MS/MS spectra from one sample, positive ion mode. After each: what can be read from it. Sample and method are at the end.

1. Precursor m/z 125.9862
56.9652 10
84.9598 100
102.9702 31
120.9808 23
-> Likely calcium adduct ion: CaC3H4NO2+. Observed at 6.5 min.

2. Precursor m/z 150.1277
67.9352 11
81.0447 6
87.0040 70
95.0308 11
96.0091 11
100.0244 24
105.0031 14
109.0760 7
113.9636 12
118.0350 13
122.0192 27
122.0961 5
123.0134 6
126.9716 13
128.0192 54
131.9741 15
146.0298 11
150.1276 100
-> Best ion formula, uncertain: C10H16N+. The call may need more than this one scan. Much of the strong signal is not assigned to this ion. Observed at 6.5 min.

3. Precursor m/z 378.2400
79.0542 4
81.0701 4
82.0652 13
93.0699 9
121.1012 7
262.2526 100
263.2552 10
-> Ion formula C18H37NO5P+; adduct and structure open. Observed at 6.5 min.

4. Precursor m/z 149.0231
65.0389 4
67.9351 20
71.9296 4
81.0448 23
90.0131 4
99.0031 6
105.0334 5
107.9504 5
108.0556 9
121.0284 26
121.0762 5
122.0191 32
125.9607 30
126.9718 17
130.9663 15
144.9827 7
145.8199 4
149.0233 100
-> Best ion formula, uncertain: C8H5O3+. This scan alone may not settle the call. Observed at 6.5 min.

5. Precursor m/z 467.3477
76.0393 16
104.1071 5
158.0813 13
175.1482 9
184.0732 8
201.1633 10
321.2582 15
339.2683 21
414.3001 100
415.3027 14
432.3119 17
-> [M+NH4]+ of C26H43NO5; probably Glycoursodeoxycholic acid, CC(CCC(=O)NCC(=O)O)C1CCC2C3C(O)CC4CC(O)CCC4(C)C3CCC12C or a near isomer. Observed at 6.5 min.
Peak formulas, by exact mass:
76.0393 C2H6NO2+
104.1071 C5H14NO+
158.0813 C7H12NO3+
175.1482 C13H19+
201.1633 C15H21+
321.2582 C24H33+ (loss of C2H14N2O5)
339.2683 C24H35O+ (loss of C2H12N2O4)
414.3001 C26H40NO3+ (loss of 2 H2O + NH3)
432.3119 C26H42NO4+ (loss of H2O + NH3)

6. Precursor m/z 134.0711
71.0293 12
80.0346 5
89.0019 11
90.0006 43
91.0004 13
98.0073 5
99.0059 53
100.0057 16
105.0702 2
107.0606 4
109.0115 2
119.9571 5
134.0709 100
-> Best ion formula, uncertain: C7H8N3+. The call may need more than this one scan. Much of the strong signal is not assigned to this ion. Observed at 6.6 min.

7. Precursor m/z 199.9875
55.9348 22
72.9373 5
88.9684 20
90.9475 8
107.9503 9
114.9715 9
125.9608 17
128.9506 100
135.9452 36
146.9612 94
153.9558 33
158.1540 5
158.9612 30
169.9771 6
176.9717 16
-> Reads as inorganic or metal-containing ion. Observed at 6.6 min.

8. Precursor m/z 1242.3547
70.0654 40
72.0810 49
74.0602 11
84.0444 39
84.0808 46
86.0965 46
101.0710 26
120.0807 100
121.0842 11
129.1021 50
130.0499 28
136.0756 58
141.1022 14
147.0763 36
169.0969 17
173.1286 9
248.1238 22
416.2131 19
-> No formula scored well. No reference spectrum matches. Observed at 6.6 min.

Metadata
Sample origin: Homo sapiens
Instrument: Q Exactive
Study design: NIST SRM 1950 human serum was extracted and serially diluted to benchmark feature-based molecular networking. Dilution factors were run in triplicate with control samples, blanks, QCs and washes.
Run details: dose: dilution factor 0.5; material: serum (NIST SRM 1950); method: C18 Polar column, Q Exactive, LC-MS/MS; extract: 80% ethanol
Title: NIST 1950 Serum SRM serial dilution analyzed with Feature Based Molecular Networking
